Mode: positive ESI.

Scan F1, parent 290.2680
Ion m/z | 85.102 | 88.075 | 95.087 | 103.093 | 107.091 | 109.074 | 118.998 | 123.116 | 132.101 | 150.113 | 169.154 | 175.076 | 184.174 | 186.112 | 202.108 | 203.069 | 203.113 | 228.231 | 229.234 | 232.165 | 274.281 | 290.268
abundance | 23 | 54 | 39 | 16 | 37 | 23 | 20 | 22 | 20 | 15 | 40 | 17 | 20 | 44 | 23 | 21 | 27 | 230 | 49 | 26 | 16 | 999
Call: Ion formula probably C16H36NO3+. It comes off at 189 s.
Peak assignments: m/z 85.102 C6H13+ | m/z 88.075 C4H10NO+ | m/z 123.116 C9H15+ | m/z 132.101 C6H14NO2+ | m/z 150.113 C6H16NO3+ | m/z 228.231 C14H30NO+ | m/z 290.268 C16H36NO3+ precursor

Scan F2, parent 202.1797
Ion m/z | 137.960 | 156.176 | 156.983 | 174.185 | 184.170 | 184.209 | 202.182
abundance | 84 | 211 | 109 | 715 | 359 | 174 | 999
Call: Likely formula C11H23NO2 ([M+H]+, ion C11H24NO2+). This scan alone may not settle the call. It comes off at 190 s.
Peak assignments: m/z 174.185 C10H24NO+ | m/z 184.170 C11H22NO+ | m/z 202.182 C11H24NO2+ precursor

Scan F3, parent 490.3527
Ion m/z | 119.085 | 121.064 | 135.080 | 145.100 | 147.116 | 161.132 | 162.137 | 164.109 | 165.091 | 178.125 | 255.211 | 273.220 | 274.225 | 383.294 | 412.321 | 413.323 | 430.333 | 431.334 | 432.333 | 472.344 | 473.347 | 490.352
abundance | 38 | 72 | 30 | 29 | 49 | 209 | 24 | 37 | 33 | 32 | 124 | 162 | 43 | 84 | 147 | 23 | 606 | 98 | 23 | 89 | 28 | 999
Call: Likely formula C29H47NO5 ([M+H]+, ion C29H48NO5+). Likely class: Steroids and steroid derivatives. It comes off at 191 s.
Ranked candidates for C29H47NO5 [M+H]+: 15% CC(=O)OC1CC(CO)CNC12OC1CC3C4CCC5CC(O)CCC5(C)C4CCC3(C)C1C2C (in silico) | 3% CC(=O)OC1CCC2(C)C(CCC3C2CCC2(C)C3CC3OC4(NCC(CO)CC4O)C(C)C32)C1 (in silico) | 82% not listed
Peak assignments: m/z 119.085 C9H11+ | m/z 121.064 C8H9O+ | m/z 135.080 C9H11O+ | m/z 145.100 C11H13+ | m/z 147.116 C11H15+ | m/z 161.132 C12H17+ | m/z 165.091 C10H13O2+ | m/z 255.211 C19H27+ | m/z 273.220 C19H29O+ | m/z 383.294 C26H39O2+ | m/z 412.321 C27H42NO2+ | m/z 490.352 C29H48NO5+ precursor

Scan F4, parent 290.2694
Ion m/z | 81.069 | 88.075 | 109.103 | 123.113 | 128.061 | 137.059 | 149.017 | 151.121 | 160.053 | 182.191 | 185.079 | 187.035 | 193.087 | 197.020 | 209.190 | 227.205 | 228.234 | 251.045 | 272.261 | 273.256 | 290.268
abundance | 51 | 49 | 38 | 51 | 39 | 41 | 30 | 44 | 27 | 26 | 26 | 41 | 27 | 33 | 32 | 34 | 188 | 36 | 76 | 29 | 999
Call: Ion formula probably C16H36NO3+. This scan alone may not settle the call. It comes off at 191 s.

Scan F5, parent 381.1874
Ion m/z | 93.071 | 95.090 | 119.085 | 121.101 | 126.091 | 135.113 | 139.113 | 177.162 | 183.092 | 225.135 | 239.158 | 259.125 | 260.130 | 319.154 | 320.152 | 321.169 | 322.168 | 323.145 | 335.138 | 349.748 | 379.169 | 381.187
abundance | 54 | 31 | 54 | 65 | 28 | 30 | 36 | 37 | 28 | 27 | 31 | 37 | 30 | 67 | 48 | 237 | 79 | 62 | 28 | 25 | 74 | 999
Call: Composition C18H30NaO7+; not identified further. This scan alone may not settle the call. It comes off at 192 s.

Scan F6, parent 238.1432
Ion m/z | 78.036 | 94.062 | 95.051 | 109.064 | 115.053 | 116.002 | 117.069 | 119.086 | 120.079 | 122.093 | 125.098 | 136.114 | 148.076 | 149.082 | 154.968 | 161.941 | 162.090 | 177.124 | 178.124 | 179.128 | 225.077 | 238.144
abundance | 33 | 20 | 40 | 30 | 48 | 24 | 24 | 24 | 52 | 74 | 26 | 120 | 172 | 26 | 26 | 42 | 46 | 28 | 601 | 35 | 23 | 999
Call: Composition C13H20NO3+; not identified further. This scan alone may not settle the call. It comes off at 193 s.

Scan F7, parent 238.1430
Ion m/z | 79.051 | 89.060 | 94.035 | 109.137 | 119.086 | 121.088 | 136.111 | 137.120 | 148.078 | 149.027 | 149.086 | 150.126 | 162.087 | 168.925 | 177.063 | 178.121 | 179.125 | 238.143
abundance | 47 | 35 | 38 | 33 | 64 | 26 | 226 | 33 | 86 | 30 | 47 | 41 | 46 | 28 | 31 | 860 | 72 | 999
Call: Likely formula C13H19NO3 ([M+H]+, ion C13H20NO3+). It comes off at 194 s.
Peak assignments: m/z 119.086 C9H11+ | m/z 136.111 C9H14N+ | m/z 150.126 C10H16N+ | m/z 178.121 C11H16NO+ | m/z 238.143 C13H20NO3+ precursor

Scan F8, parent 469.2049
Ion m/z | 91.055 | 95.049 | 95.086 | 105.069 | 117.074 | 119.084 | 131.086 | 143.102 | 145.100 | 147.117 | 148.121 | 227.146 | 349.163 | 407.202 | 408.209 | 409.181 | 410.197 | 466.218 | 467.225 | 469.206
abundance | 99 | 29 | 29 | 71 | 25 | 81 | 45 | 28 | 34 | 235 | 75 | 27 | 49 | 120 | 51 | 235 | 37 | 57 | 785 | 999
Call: Ion formula probably C21H34NaO10+. Another ion of the same compound would help confirm this. It comes off at 195 s.

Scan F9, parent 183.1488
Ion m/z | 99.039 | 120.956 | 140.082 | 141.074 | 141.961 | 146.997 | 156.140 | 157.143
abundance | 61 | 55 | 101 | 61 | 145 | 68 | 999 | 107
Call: Composition C10H19N2O+; not identified further. This scan alone may not settle the call. It comes off at 196 s.

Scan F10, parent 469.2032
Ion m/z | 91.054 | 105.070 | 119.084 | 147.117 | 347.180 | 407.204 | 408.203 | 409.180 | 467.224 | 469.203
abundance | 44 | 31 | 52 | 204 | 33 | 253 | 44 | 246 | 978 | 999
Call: Ion formula probably C21H34NaO10+. Another ion of the same compound would help confirm this. It comes off at 197 s.

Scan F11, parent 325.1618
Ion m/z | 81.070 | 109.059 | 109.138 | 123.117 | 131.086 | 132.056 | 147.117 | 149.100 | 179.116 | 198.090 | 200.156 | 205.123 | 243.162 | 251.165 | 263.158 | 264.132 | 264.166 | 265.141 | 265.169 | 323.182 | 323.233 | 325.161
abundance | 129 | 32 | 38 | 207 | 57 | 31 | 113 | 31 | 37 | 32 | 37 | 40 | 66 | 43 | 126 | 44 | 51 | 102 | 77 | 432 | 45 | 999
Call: Composition C15H26NaO6+; not identified further. This scan alone may not settle the call. It comes off at 204 s.

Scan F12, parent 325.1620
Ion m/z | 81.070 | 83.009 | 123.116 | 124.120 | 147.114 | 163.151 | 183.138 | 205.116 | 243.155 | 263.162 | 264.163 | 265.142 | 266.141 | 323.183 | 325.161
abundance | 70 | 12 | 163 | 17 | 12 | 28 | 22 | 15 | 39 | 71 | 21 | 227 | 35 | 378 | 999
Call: Precursor loses C2H4O2 to 265.142. Low-mass fragments fit 123.116 C9H15+, 81.070 C6H9+. Formula: undetermined. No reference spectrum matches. It comes off at 205 s.

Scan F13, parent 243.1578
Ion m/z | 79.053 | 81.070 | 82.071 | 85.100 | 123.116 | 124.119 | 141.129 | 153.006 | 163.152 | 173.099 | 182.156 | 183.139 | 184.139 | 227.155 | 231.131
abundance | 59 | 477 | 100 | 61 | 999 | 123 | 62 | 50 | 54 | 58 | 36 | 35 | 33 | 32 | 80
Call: Likely formula C13H22O4 ([M+H]+, ion C13H23O4+). This scan alone may not settle the call. It comes off at 205 s.
Peak assignments: m/z 79.053 C6H7+ | m/z 81.070 C6H9+ | m/z 85.100 C6H13+ | m/z 123.116 C9H15+

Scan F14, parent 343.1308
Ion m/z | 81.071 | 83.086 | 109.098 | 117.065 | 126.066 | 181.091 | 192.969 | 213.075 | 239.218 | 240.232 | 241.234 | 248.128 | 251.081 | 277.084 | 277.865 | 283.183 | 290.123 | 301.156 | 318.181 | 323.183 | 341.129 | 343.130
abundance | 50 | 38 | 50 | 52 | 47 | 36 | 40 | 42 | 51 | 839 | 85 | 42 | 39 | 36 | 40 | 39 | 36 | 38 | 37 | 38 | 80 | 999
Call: Low-mass fragments fit 126.066 C5H8N3O+, 117.065 C4H9N2O2+. Formula: undetermined. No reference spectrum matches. It comes off at 205 s.

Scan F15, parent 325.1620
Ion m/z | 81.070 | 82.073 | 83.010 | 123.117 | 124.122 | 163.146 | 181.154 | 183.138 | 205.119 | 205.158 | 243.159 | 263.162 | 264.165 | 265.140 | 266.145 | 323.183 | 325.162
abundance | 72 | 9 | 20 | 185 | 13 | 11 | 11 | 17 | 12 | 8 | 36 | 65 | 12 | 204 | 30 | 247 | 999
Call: Likely formula C15H26O6 ([M+Na]+, ion C15H26NaO6+). It comes off at 206 s.
Ranked candidates for C15H26O6 [M+Na]+: 8% 2,2-bis(acetyloxymethyl)heptyl acetate, CCCCCC(COC(C)=O)(COC(C)=O)COC(C)=O | 8% (3,6-diacetyloxy-2,4-dimethylheptyl) acetate, CC(=O)OCC(C)C(OC(C)=O)C(C)CC(C)OC(C)=O | 84% not listed
Peak assignments: m/z 81.070 C6H9+ | m/z 83.010 C2H4NaO2+ | m/z 123.117 C9H15+ | m/z 183.138 C11H19O2+ | m/z 205.119 C11H18NaO2+ | m/z 243.159 C13H23O4+ | m/z 263.162 C14H24NaO3+ | m/z 265.140 C13H22NaO4+ | m/z 325.162 C15H26NaO6+ precursor

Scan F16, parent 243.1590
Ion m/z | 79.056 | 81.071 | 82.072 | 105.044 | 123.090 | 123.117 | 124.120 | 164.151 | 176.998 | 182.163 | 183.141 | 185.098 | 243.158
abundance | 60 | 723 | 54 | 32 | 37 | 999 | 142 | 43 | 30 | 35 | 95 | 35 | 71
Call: Likely formula C13H22O4 ([M+H]+, ion C13H23O4+). This scan alone may not settle the call. It comes off at 206 s.
Peak assignments: m/z 123.117 C9H15+ | m/z 243.158 C13H23O4+ precursor

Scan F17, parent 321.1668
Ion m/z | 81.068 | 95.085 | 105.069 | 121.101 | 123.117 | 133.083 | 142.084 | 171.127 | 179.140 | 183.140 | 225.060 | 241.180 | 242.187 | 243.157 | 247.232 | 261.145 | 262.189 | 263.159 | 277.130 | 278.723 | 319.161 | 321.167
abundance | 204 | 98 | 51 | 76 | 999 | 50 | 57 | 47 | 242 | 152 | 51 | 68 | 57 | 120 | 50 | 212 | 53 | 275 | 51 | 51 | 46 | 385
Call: Ion formula probably C16H26NaO5+. It comes off at 207 s.
Peak assignments: m/z 95.085 C7H11+ | m/z 105.069 C8H9+ | m/z 121.101 C9H13+ | m/z 123.117 C9H15+ | m/z 179.140 C10H20NaO+ | m/z 241.180 C14H25O3+ | m/z 261.145 C14H22NaO3+

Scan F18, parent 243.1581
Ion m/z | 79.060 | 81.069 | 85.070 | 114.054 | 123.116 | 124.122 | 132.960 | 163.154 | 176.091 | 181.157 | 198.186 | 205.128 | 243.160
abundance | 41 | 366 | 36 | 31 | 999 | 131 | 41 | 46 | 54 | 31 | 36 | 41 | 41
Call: Likely formula C13H22O4 ([M+H]+, ion C13H23O4+). This scan alone may not settle the call. It comes off at 208 s.
Peak assignments: m/z 81.069 C6H9+ | m/z 123.116 C9H15+ | m/z 243.160 C13H23O4+ precursor

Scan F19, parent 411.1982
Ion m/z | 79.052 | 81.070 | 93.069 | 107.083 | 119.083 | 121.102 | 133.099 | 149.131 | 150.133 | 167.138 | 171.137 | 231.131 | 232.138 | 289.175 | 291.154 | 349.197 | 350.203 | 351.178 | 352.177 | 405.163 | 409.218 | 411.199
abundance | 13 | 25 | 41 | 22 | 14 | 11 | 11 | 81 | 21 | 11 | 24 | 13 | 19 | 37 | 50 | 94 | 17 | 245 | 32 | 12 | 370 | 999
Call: Likely formula C19H32O8 ([M+Na]+, ion C19H32NaO8+). Likely class: Carboxylic acids and derivatives. It comes off at 208 s.
Peak assignments: m/z 81.070 C6H9+ | m/z 93.069 C7H9+ | m/z 149.131 C11H17+ | m/z 171.137 C10H19O2+ | m/z 289.175 C16H26NaO3+ | m/z 291.154 C15H24NaO4+ | m/z 349.197 C18H30NaO5+ | m/z 351.178 C17H28NaO6+ | m/z 411.199 C19H32NaO8+ precursor

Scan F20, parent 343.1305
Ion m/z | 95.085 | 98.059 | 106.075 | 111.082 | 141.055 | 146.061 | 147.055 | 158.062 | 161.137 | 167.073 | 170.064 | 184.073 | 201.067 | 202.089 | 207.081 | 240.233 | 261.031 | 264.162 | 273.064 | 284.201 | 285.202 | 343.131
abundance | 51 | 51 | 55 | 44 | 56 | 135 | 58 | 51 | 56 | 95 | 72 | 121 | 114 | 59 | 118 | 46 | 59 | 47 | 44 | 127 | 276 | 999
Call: Low-mass fragments fit 141.055 C7H9O3+, 95.085 C7H11+. Formula: undetermined. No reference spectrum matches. It comes off at 209 s.

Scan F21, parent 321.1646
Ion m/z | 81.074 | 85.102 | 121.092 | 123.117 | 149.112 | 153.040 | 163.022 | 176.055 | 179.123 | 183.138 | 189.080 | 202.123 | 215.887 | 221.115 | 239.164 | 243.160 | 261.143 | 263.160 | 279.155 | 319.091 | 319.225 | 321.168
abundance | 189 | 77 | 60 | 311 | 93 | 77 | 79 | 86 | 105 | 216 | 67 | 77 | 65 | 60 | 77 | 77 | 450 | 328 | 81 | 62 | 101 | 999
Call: Precursor loses C2H2O to 279.155, C2H4O2 to 261.143. Low-mass fragments fit 123.117 C9H15+. Tentative formulas, best first: C13H25N2O7+ (score 0.08, explains 41%). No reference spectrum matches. It comes off at 209 s.

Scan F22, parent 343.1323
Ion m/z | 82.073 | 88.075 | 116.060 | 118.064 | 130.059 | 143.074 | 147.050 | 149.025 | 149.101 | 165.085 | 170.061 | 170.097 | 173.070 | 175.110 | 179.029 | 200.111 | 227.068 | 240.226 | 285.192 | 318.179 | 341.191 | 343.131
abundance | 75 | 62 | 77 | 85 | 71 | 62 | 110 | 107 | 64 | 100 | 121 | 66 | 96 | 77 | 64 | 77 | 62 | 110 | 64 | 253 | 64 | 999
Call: Low-mass fragments fit 118.064 C8H8N+, 88.075 C4H10NO+. Formula: undetermined. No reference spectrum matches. It comes off at 209 s.

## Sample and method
Sample origin: Homo sapiens
Mass spectrometer: maXis
Preparation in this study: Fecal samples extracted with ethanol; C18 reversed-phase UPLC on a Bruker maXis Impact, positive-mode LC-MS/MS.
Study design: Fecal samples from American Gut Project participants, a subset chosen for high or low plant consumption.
Material: feces
Extract: ethanol
Method: C18 RP-UPLC, Bruker maXis Impact, positive mode
Title: AGP high/low plant consumption subset
